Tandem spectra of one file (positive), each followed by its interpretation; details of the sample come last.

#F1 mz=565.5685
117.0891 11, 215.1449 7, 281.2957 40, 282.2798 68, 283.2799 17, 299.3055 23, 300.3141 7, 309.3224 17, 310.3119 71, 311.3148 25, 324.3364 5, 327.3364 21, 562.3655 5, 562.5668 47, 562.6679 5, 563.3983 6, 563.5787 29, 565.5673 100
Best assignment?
The ion is C36H73N2O2+. Eluted at 8.8 min.

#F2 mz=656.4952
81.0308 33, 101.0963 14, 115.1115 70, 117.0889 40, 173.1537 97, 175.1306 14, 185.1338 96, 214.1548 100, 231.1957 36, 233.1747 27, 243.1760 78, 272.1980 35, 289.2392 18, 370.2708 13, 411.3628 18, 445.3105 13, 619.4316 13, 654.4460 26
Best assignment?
Small ions: 173.1537 C10H21O2+, 115.1115 C7H15O+, 101.0963 C6H13O+. No formula scored well. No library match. Eluted at 8.8 min.

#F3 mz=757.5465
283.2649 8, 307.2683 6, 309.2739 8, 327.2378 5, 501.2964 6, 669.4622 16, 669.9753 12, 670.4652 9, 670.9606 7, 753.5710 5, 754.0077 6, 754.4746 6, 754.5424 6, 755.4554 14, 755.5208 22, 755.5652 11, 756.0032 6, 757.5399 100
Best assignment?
Tentative composition C40H78NaO11+. Another ion of the same compound would help confirm this. Eluted at 8.8 min.

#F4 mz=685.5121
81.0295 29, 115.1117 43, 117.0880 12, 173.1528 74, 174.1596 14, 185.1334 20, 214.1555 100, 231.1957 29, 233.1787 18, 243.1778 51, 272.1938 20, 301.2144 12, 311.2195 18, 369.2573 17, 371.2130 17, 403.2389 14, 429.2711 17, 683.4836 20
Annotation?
Small ions: 174.1596 C8H20N3O+, 115.1117 C7H15O+. No formula scored well. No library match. Eluted at 8.9 min.

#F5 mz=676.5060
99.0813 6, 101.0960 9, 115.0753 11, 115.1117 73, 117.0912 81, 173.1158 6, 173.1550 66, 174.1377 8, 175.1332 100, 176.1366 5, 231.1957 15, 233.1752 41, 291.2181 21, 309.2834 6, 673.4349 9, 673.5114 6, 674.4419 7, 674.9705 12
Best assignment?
Small ions: 117.0912 C6H13O2+, 115.1117 C7H15O+, 115.0753 C6H11O2+, 101.0960 C6H13O+. No formula scored well. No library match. Eluted at 8.9 min.

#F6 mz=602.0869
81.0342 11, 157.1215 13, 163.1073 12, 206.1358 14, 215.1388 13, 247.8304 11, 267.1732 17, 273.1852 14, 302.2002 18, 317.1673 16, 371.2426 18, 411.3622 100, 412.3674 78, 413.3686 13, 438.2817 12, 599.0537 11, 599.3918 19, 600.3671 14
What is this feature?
Small ions: 163.1073 C6H15N2O3+. No formula scored well. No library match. Eluted at 9.0 min.

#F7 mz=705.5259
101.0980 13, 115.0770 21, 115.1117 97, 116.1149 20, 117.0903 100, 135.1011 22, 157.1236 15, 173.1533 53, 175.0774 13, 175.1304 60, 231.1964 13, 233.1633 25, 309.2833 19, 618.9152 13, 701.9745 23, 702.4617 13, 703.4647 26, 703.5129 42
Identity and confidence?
Small ions: 173.1533 C10H21O2+, 135.1011 C6H15O3+, 115.1117 C7H15O+. No formula scored well. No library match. Eluted at 9.1 min.

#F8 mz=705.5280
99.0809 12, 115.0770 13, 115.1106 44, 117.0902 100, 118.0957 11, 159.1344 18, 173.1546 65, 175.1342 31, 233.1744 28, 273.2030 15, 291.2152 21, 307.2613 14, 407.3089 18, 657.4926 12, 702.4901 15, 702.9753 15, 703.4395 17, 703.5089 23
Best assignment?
Small ions: 99.0809 C6H11O+. No formula scored well. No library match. Eluted at 9.1 min.

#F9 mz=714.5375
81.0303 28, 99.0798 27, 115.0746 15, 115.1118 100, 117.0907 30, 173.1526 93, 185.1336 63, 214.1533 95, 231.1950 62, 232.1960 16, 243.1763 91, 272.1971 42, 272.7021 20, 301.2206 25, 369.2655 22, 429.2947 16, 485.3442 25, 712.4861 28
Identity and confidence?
Small ions: 117.0907 C6H13O2+, 115.1118 C7H15O+. No formula scored well. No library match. Eluted at 9.1 min.

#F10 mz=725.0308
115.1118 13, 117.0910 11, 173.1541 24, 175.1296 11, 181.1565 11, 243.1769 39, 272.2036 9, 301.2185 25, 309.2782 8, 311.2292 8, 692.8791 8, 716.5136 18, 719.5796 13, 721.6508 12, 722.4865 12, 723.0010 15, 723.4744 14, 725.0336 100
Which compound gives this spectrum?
Small ions: 117.0910 C6H13O2+, 115.1118 C7H15O+. No formula scored well. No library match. Eluted at 9.1 min.

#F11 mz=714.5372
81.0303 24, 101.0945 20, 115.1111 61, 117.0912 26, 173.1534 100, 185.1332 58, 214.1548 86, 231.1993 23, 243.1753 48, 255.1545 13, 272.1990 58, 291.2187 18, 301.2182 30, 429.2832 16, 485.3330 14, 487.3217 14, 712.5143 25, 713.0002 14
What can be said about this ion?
Small ions: 173.1534 C10H21O2+, 117.0912 C6H13O2+. No formula scored well. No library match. Eluted at 9.1 min.

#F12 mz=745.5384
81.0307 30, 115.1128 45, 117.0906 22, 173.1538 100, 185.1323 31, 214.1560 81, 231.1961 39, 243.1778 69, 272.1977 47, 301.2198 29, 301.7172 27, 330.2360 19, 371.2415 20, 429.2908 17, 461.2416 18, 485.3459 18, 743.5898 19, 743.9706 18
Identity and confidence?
Small ions: 173.1538 C10H21O2+, 117.0906 C6H13O2+. No formula scored well. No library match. Eluted at 9.2 min.

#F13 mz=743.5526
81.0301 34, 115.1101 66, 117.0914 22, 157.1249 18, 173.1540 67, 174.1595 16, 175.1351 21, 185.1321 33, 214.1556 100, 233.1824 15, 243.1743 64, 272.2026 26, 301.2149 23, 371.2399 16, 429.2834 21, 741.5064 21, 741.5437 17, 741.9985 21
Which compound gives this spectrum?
Small ions: 173.1540 C10H21O2+, 117.0914 C6H13O2+. No formula scored well. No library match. Eluted at 9.3 min.

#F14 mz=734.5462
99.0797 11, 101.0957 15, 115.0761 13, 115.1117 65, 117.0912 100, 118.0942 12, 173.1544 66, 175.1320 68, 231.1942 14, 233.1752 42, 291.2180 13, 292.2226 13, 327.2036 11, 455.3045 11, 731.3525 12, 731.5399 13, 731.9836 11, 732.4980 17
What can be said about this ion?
Small ions: 117.0912 C6H13O2+, 115.1117 C7H15O+, 101.0957 C6H13O+. No formula scored well. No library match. Eluted at 9.3 min.

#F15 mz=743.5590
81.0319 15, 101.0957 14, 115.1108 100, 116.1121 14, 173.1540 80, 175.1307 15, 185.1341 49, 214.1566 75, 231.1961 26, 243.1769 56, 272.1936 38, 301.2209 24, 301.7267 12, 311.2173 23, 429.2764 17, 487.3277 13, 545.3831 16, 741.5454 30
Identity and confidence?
Small ions: 173.1540 C10H21O2+. No formula scored well. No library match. Eluted at 9.3 min.
